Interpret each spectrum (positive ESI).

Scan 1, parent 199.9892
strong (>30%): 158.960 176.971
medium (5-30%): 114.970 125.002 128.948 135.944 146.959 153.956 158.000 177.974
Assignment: Likely inorganic or metal-containing ion. Confidence 0.80. tR 14.9 min.

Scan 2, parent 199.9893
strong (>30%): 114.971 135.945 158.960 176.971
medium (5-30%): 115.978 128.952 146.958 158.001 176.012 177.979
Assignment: Likely inorganic or metal-containing ion. Confidence 0.80. tR 14.9 min.

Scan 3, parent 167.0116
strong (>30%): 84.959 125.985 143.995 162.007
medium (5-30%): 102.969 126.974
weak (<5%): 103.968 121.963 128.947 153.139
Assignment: Likely inorganic or metal-containing ion. Confidence 0.80. tR 14.9 min.

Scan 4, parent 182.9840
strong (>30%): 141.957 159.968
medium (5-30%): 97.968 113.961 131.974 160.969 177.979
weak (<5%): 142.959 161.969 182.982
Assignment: Likely inorganic or metal-containing ion. Confidence 0.80. tR 14.9 min.

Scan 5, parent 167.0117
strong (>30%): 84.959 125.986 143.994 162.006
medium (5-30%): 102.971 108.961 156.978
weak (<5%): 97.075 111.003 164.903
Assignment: Likely inorganic or metal-containing ion. Confidence 0.80. tR 14.9 min.

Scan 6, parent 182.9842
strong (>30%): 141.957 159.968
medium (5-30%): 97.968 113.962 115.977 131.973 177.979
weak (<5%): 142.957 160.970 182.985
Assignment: Likely inorganic or metal-containing ion. Confidence 0.80. tR 14.9 min.

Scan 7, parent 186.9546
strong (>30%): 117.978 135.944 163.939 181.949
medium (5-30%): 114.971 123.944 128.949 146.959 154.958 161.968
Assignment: Likely inorganic or metal-containing ion. Confidence 0.80. tR 15.0 min.

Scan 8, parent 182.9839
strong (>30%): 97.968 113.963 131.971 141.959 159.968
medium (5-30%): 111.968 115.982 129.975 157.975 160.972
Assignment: Likely inorganic or metal-containing ion. Confidence 0.80. tR 15.0 min.

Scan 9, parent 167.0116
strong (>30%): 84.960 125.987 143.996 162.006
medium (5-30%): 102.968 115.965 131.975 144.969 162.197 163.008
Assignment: Probably not a sample metabolite as such: calcium adduct ion, CaC5H7N2O2+. Confidence 0.86. tR 14.9 min.

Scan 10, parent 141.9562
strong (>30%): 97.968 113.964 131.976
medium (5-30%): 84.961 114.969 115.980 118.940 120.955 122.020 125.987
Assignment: Likely inorganic or metal-containing ion. Confidence 0.80. tR 15.0 min.

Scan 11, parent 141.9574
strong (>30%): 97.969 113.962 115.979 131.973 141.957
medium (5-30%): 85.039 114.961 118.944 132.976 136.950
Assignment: Likely inorganic or metal-containing ion. Confidence 0.80. tR 14.9 min.

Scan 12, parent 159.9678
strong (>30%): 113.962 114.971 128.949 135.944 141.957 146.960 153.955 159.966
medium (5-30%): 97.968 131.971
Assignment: Likely inorganic or metal-containing ion. Confidence 0.80. tR 14.9 min.

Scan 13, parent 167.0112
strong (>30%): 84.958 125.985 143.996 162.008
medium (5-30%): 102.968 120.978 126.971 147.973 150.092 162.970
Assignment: Probably not a sample metabolite as such: calcium adduct ion, CaC5H7N2O2+. Confidence 0.86. tR 14.9 min.

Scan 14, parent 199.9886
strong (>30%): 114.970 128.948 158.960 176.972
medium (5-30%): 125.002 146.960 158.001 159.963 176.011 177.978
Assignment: Likely inorganic or metal-containing ion. Confidence 0.80. tR 14.9 min.

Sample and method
Source: Citrus sinensis
MS platform: maXis 4G
Preparation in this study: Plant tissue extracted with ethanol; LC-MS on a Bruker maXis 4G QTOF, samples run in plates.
This injection: genotype: rootstock: Swingle; strain: Valencia; material: Leaf; hlb disease rating: 5
Title: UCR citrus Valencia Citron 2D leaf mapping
